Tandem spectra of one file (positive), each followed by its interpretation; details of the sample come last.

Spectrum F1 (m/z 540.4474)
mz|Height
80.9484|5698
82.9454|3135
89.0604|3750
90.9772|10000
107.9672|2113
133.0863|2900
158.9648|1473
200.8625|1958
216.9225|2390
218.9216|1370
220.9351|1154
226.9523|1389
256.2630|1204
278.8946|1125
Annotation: Tentative composition C28H62NO8+. Much of the strong signal is not assigned to this ion. RT 13.1 min.

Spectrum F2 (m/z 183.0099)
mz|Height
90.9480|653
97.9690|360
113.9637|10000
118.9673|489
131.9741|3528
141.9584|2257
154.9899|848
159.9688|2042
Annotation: Likely inorganic or metal-containing ion. (p = 0.80). RT 13.1 min.

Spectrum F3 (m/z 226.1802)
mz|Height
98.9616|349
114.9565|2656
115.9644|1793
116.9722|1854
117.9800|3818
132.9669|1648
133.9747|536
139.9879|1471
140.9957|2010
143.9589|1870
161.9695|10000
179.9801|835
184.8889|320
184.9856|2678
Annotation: Tentative composition C13H24NO2+. The call may need more than this one scan. Much of the strong signal is not assigned to this ion. RT 13.1 min.

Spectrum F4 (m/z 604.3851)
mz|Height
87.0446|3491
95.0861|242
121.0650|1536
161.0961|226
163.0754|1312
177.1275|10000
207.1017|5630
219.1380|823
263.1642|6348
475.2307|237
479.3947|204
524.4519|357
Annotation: [M+NH4]+ of C34H50O8, probably Cc1cc(CCC(=O)OCCOCCOCCOC(=O)CCc2cc(C)c(O)c(C(C)(C)C)c2)cc(C(C)(C)C)c1O. Class: Benzene and substituted derivatives. (p = 0.84). RT 12.8 min.
Structure candidates for C34H50O8 [M+NH4]+, most likely first: Cc1cc(CCC(=O)OCCOCCOCCOC(=O)CCc2cc(C)c(O)c(C(C)(C)C)c2)cc(C(C)(C)C)c1O, p=84%; something else, p=16%
Peaks: 87.0446: C4H7O2+; 121.0650: C8H9O+; 163.0754: C10H11O2+; 177.1275: C12H17O+ from *Cc1cc(C)c(O)c(C(C)(C)C)c1; 207.1017: C12H15O3+; 219.1380: C14H19O2+ from *C(=O)CCc1cc(C)c(O)c(C(C)(C)C)c1; 263.1642: C16H23O3+ from *CCOC(=O)CCc1cc(C)c(O)c(C(C)(C)C)c1

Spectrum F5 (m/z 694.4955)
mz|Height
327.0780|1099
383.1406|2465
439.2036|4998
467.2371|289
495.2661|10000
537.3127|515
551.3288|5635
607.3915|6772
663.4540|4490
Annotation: Mass differences fit CH5N to 663.4540. Formula candidates: C43H69NO4P+, score 0.24. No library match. RT 13.0 min.

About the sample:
Species named by the depositors: Bacillariophyta
MS platform: Q Exactive
Preparation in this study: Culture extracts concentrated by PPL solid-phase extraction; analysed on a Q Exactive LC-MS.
Extract: PPL solid-phase extraction
Dataset: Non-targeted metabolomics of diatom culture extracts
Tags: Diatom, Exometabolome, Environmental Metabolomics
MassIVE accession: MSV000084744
